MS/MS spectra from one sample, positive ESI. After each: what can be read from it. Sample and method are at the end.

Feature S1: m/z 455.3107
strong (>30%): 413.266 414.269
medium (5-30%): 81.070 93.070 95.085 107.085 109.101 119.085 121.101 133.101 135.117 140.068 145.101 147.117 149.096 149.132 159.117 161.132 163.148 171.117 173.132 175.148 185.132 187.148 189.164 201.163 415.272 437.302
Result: Tentative composition C29H43O4+. A better scan would help confirm this. Confidence 0.89. Retention time: 283 s.
Fragment ions: 437.302: C29H41O3+ (H2O lost); 413.266: C26H37O4+ (C3H6 lost); 201.163: C15H21+; 189.164: C14H21+; 187.148: C14H19+; 185.132: C14H17+; 175.148: C13H19+; 173.132: C13H17+; 171.117: C13H15+; 163.148: C12H19+; 161.132: C12H17+; 159.117: C12H15+; 149.132: C11H17+; 149.096: C10H13O+; 147.117: C11H15+; 145.101: C11H13+; 135.117: C10H15+; 133.101: C10H13+; 119.085: C9H11+; 109.101: C8H13+; 107.085: C8H11+; 95.085: C7H11+; 93.070: C7H9+; 81.070: C6H9+

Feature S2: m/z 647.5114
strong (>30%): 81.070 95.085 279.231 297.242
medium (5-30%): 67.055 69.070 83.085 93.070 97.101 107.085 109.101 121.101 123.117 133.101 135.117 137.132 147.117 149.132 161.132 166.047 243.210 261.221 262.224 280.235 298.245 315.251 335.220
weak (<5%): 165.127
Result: Fragments with one fitting formula: 161.132 C12H17+, 149.132 C11H17+, 147.117 C11H15+, 137.132 C10H17+, 135.117 C10H15+, 133.101 C10H13+, 123.117 C9H15+, 109.101 C8H13+, 107.085 C8H11+, 97.101 C7H13+, 95.085 C7H11+, 93.070 C7H9+, 83.085 C6H11+, 81.070 C6H9+, 69.070 C5H9+, 67.055 C5H7+. Candidate ion formulas, none certain: C36H71O9+ 0.19. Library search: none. Retention time: 295 s.

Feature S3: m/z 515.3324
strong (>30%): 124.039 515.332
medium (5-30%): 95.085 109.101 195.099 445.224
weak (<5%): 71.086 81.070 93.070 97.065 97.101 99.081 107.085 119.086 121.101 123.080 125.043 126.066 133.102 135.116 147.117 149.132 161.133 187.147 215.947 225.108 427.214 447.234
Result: Tentative composition C31H47O6+. A better scan would help confirm this. Retention time: 290 s.

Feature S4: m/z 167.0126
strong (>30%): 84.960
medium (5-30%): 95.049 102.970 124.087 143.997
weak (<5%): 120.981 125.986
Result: Probably not a sample metabolite as such: calcium adduct ion, CaC5H7N2O2+. Confidence 0.89. Retention time: 289 s.

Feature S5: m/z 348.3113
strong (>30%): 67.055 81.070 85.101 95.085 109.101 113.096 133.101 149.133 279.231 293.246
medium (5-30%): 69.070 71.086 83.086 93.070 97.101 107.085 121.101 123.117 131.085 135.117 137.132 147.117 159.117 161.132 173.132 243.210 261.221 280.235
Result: Tentative composition C19H42NO4+. Confidence 0.59. Retention time: 278 s.
Fragment ions: 173.132: C13H17+ (C6H25NO4 lost); 161.132: C12H17+ (C7H25NO4 lost); 159.117: C12H15+ (C7H27NO4 lost); 149.133: C11H17+ (C8H25NO4 lost); 147.117: C11H15+; 137.132: C10H17+; 135.117: C10H15+; 133.101: C10H13+; 131.085: C10H11+; 123.117: C9H15+; 113.096: C7H13O+; 109.101: C8H13+; 107.085: C8H11+; 97.101: C7H13+; 95.085: C7H11+; 93.070: C7H9+; 85.101: C6H13+; 83.086: C6H11+; 81.070: C6H9+; 71.086: C5H11+; 69.070: C5H9+; 67.055: C5H7+

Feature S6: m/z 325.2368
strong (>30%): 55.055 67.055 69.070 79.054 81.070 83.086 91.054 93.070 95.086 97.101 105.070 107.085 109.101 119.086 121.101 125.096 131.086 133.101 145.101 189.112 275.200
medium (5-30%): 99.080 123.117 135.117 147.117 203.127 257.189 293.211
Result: Ion C19H33O4+, likely [M+H]+ of C19H32O4; structure open. A better scan would help confirm this. Confidence 0.75. Retention time: 296 s.
Fragment ions: 293.211: C18H29O3+ (CH4O lost); 275.200: C18H27O2+ (CH6O2 lost); 257.189: C18H25O+ (CH8O3 lost); 203.127: C10H19O4+ (C9H14 lost); 189.112: C9H17O4+ (C10H16 lost); 147.117: C11H15+ (C8H18O4 lost); 145.101: C11H13+ (C8H20O4 lost); 135.117: C10H15+ (C9H18O4 lost); 133.101: C10H13+ (C9H20O4 lost); 131.086: C10H11+ (C9H22O4 lost); 125.096: C8H13O+; 123.117: C9H15+; 119.086: C9H11+; 109.101: C8H13+; 107.085: C8H11+; 105.070: C8H9+; 99.080: C6H11O+; 97.101: C7H13+; 95.086: C7H11+; 93.070: C7H9+; 91.054: C7H7+; 83.086: C6H11+; 81.070: C6H9+; 79.054: C6H7+; 69.070: C5H9+; 67.055: C5H7+; 55.055: C4H7+

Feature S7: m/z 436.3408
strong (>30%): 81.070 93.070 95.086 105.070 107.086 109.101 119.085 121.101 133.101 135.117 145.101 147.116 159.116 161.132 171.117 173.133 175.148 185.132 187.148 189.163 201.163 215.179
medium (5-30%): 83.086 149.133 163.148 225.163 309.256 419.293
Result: Ion C26H46NO4+, likely [M+NH4]+ of C26H42O4; structure open. A better scan would help confirm this. Confidence 0.85. Retention time: 284 s.
Structure candidates for C26H42O4 [M+NH4]+, most likely first: CCC1C(=O)C2C3CCC(C(C)CCC(=O)O)C3(C)CCC2C2(C)CCC(O)CC12 (11%); COC(=O)CCC(C)C1CCC2C3CCC4CC(OC)CCC4(C)C3CC(=O)C12C (5%); CCOC(=O)CCC(C)C1CCC2C3CCC4CC(O)CCC4(C)C3CC(=O)C12C (in silico) (5%); CC(=O)OC1CCC2(C)C(CCC3C2CCC2(C)C(C(C)CCC(=O)O)CCC32)C1 (3%); none of these (76%)
Fragment ions: 309.256: C23H33+ (C3H13NO4 lost); 225.163: C17H21+; 215.179: C16H23+; 201.163: C15H21+; 189.163: C14H21+; 187.148: C14H19+; 185.132: C14H17+; 175.148: C13H19+; 173.133: C13H17+; 171.117: C13H15+; 163.148: C12H19+; 161.132: C12H17+; 159.116: C12H15+; 149.133: C11H17+; 147.116: C11H15+; 145.101: C11H13+; 135.117: C10H15+; 133.101: C10H13+; 119.085: C9H11+; 109.101: C8H13+; 107.086: C8H11+; 105.070: C8H9+; 95.086: C7H11+; 93.070: C7H9+; 83.086: C6H11+; 81.070: C6H9+

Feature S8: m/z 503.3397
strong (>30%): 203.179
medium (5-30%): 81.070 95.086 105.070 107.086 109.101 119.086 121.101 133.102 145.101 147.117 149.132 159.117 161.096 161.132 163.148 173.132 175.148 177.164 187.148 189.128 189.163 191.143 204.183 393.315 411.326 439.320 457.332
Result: [M+H]+ of C30H46O6, probably Medicagenic acid, CC1(C)CCC2(C(=O)O)CCC3(C)C(=CCC4C5(C)CC(O)C(O)C(C)(C(=O)O)C5CCC43C)C2C1. Likely class: Prenol lipids. Confidence 0.70. Retention time: 292 s.
Structure candidates for C30H46O6 [M+H]+, most likely first: Medicagenic acid, CC1(C)CCC2(C(=O)O)CCC3(C)C(=CCC4C5(C)CC(O)C(O)C(C)(C(=O)O)C5CCC43C)C2C1 (70%); none of these (30%)
Fragment ions: 457.332: C29H45O4+ (CH2O2 lost); 439.320: C29H43O3+ (CH2O2 + H2O lost); 411.326: C28H43O2+ (C2H4O4 lost); 393.315: C28H41O+ (C2H6O5 lost); 203.179: C15H23+; 191.143: C13H19O+; 189.163: C14H21+; 189.128: C13H17O+; 187.148: C14H19+; 177.164: C13H21+; 175.148: C13H19+; 173.132: C13H17+; 163.148: C12H19+; 161.132: C12H17+; 161.096: C11H13O+; 159.117: C12H15+; 149.132: C11H17+; 147.117: C11H15+; 145.101: C11H13+; 133.102: C10H13+; 119.086: C9H11+; 109.101: C8H13+; 107.086: C8H11+; 105.070: C8H9+; 95.086: C7H11+; 81.070: C6H9+

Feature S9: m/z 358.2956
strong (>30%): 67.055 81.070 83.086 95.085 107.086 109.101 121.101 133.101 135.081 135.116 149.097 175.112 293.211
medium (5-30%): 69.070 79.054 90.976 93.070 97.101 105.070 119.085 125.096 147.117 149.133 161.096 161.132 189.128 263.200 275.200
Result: Ion C20H40NO4+, likely [M+NH4]+ of C20H36O4; structure open. A better scan would help confirm this. Confidence 0.78. Retention time: 292 s.
Fragment ions: 263.200: C17H27O2+ (C3H13NO2 lost); 189.128: C13H17O+ (C7H23NO3 lost); 175.112: C12H15O+ (C8H25NO3 lost); 161.132: C12H17+ (C8H23NO4 lost); 161.096: C11H13O+ (C9H27NO3 lost); 149.133: C11H17+; 149.097: C10H13O+; 147.117: C11H15+; 135.116: C10H15+; 135.081: C9H11O+; 133.101: C10H13+; 125.096: C8H13O+; 119.085: C9H11+; 109.101: C8H13+; 107.086: C8H11+; 105.070: C8H9+; 97.101: C7H13+; 95.085: C7H11+; 93.070: C7H9+; 83.086: C6H11+; 81.070: C6H9+; 79.054: C6H7+; 69.070: C5H9+; 67.055: C5H7+

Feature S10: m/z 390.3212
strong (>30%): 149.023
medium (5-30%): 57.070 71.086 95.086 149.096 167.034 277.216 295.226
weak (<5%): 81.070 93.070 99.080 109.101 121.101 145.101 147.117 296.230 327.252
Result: Ion formula C21H44NO5+; adduct and structure open. A better scan would help confirm this. Retention time: 294 s.

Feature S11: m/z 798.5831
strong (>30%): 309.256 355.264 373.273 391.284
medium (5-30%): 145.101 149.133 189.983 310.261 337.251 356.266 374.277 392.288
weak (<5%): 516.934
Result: Tentatively 12-Ketolithocholic acid, CC(CCC(=O)O)C1CCC2C3CCC4CC(O)CCC4(C)C3CC(=O)C12C or a related isomer (C24H38O4, [2M+NH4]+). Likely class: Steroids and steroid derivatives. This ion alone may not settle the call. Confidence 0.69. Retention time: 285 s.
Fragment ions: 391.284: C24H39O4+; 373.273: C24H37O3+; 355.264: C24H35O2+; 337.251: C24H33O+; 309.256: C23H33+; 149.133: C11H17+; 145.101: C11H13+

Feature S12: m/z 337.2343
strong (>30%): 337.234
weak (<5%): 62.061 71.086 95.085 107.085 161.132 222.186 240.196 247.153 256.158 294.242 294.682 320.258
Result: Tentative composition C18H34NaO4+. A better scan would help confirm this. Retention time: 292 s.

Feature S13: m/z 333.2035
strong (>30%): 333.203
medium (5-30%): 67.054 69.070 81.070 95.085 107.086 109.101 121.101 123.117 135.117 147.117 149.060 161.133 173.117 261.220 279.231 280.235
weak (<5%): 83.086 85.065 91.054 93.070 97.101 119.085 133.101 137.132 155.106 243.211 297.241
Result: Ion C20H29O4+, likely [M+H]+ of C20H28O4; structure open. Confidence 0.83. Retention time: 282 s.
Fragment ions: 333.203: C20H29O4+ precursor; 261.220: C18H29O+ (C2O3 lost); 243.211: C18H27+ (C2H2O4 lost); 173.117: C9H17O3+ (C11H12O lost); 161.133: C12H17+ (C8H12O4 lost); 155.106: C9H15O2+ (C11H14O2 lost); 149.060: C9H9O2+ (C11H20O2 lost); 147.117: C11H15+ (C9H14O4 lost); 137.132: C10H17+ (C10H12O4 lost); 135.117: C10H15+ (C10H14O4 lost); 133.101: C10H13+; 123.117: C9H15+; 119.085: C9H11+; 109.101: C8H13+; 107.086: C8H11+; 97.101: C7H13+; 95.085: C7H11+; 93.070: C7H9+; 91.054: C7H7+; 85.065: C5H9O+; 83.086: C6H11+; 81.070: C6H9+; 69.070: C5H9+; 67.054: C5H7+

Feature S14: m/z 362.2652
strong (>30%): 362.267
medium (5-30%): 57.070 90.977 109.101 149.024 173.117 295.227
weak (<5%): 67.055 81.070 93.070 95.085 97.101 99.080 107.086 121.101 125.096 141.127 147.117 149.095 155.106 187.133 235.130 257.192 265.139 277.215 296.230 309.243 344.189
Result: Ion C20H37NNaO3+, likely [M+Na]+ of C20H37NO3; structure open. Confidence 0.71. Retention time: 291 s.
Fragment ions: 362.267: C20H37NNaO3+ precursor; 309.243: C19H33O3+ (CH4NNa lost); 295.227: C18H31O3+ (C2H6NNa lost); 257.192: C18H25O+ (C2H12NNaO2 lost); 235.130: C12H20NaO3+ (C8H17N lost); 187.133: C10H19O3+ (C10H18NNa lost); 173.117: C9H17O3+ (C11H20NNa lost); 155.106: C9H15O2+; 149.095: C10H13O+; 147.117: C11H15+; 141.127: C9H17O+; 125.096: C8H13O+; 109.101: C8H13+; 107.086: C8H11+; 99.080: C6H11O+; 97.101: C7H13+; 95.085: C7H11+; 93.070: C7H9+; 81.070: C6H9+; 67.055: C5H7+; 57.070: C4H9+

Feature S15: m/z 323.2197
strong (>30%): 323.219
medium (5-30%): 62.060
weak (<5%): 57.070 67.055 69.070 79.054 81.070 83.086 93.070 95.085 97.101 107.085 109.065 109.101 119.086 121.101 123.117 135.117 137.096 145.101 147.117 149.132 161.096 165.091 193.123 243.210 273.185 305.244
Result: Tentative composition C19H31O4+. A better scan would help confirm this. Retention time: 288 s.

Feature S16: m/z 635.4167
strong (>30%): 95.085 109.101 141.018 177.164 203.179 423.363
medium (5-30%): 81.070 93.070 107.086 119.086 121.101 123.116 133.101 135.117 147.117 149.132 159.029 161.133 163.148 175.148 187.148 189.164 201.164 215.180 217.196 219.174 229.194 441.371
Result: Ion C36H59O9+, likely [M+H]+ of C36H58O9; structure open. Confidence 0.89. Retention time: 286 s.
Structure candidates for C36H58O9 [M+H]+, most likely first: soyasapogenol B 3-O-beta-glucuronide, CC1(C)CC(O)C2(C)CCC3(C)C(=CCC4C5(C)CCC(OC6OC(C(=O)O)C(O)C(O)C6O)C(C)(CO)C5CCC43C)C2C1 (17%); none of these (83%)
Fragment ions: 441.371: C30H49O2+ (C6H10O7 lost); 423.363: C30H47O+; 229.194: C17H25+; 219.174: C15H23O+; 217.196: C16H25+; 215.180: C16H23+; 203.179: C15H23+; 201.164: C15H21+; 189.164: C14H21+; 187.148: C14H19+; 177.164: C13H21+; 175.148: C13H19+; 163.148: C12H19+; 161.133: C12H17+; 159.029: C6H7O5+; 149.132: C11H17+; 147.117: C11H15+; 141.018: C6H5O4+; 135.117: C10H15+; 133.101: C10H13+; 123.116: C9H15+; 119.086: C9H11+; 109.101: C8H13+; 107.086: C8H11+; 95.085: C7H11+; 93.070: C7H9+; 81.070: C6H9+

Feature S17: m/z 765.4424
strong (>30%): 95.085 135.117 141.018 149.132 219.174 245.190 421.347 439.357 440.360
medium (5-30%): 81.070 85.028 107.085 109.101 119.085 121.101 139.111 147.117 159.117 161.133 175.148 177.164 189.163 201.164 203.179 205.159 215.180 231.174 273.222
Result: Tentatively CC1(C)CC(=O)C2(C)CCC3(C)C(=CCC4C5(C)CCC(OC6OC(C(=O)O)C(O)C(O)C6OC6OCC(O)C(O)C6O)C(C)(CO)C5CCC43C)C2C1 or a related isomer (C41H64O13, [M+H]+). Confidence 0.51. Retention time: 283 s.
Fragment ions: 439.357: C30H47O2+; 421.347: C30H45O+; 273.222: C19H29O+; 245.190: C17H25O+; 231.174: C16H23O+; 219.174: C15H23O+; 215.180: C16H23+; 205.159: C14H21O+; 203.179: C15H23+; 201.164: C15H21+; 189.163: C14H21+; 177.164: C13H21+; 175.148: C13H19+; 161.133: C12H17+; 159.117: C12H15+; 149.132: C11H17+; 147.117: C11H15+; 141.018: C6H5O4+; 139.111: C9H15O+; 135.117: C10H15+; 119.085: C9H11+; 109.101: C8H13+; 107.085: C8H11+; 95.085: C7H11+; 85.028: C4H5O2+; 81.070: C6H9+

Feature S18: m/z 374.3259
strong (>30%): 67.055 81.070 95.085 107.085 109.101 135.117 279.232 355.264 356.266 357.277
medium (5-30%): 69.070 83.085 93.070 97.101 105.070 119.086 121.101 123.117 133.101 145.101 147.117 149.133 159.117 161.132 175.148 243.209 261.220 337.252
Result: Fragments with one fitting formula: 161.132 C12H17+, 159.117 C12H15+, 149.133 C11H17+, 147.117 C11H15+, 145.101 C11H13+, 135.117 C10H15+, 133.101 C10H13+, 123.117 C9H15+, 119.086 C9H11+, 109.101 C8H13+, 107.085 C8H11+, 105.070 C8H9+, 97.101 C7H13+, 95.085 C7H11+, 93.070 C7H9+, 83.085 C6H11+, 81.070 C6H9+, 69.070 C5H9+, 67.055 C5H7+. No confident formula. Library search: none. Retention time: 293 s.

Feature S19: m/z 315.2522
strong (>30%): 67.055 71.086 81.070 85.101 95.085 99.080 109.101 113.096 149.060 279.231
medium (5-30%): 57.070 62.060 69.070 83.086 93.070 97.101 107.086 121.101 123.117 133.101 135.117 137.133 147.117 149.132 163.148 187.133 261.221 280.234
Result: Ion C18H35O4+, likely [M+H]+ of C18H34O4; structure open. Likely class: Fatty Acyls. Confidence 0.93. Retention time: 291 s.
Fragment ions: 279.231: C18H31O2+ (2 H2O lost); 261.221: C18H29O+ (3 H2O lost); 187.133: C10H19O3+ (C8H16O lost); 163.148: C12H19+ (C6H16O4 lost); 149.132: C11H17+ (C7H18O4 lost); 147.117: C11H15+ (C7H20O4 lost); 137.133: C10H17+ (C8H18O4 lost); 135.117: C10H15+ (C8H20O4 lost); 133.101: C10H13+ (C8H22O4 lost); 123.117: C9H15+ (C9H20O4 lost); 113.096: C7H13O+; 109.101: C8H13+; 107.086: C8H11+; 99.080: C6H11O+; 97.101: C7H13+; 95.085: C7H11+; 93.070: C7H9+; 85.101: C6H13+; 83.086: C6H11+; 81.070: C6H9+; 71.086: C5H11+; 69.070: C5H9+; 67.055: C5H7+; 57.070: C4H9+

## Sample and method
Sample origin: Mus musculus
Mass spectrometer: Q Exactive
Preparation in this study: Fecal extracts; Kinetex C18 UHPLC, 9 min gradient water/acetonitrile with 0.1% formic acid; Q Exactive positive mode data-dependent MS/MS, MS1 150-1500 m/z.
Method: C18 UHPLC, Q Exactive, positive mode
Material: feces
Strain: C57BL/6N
Study: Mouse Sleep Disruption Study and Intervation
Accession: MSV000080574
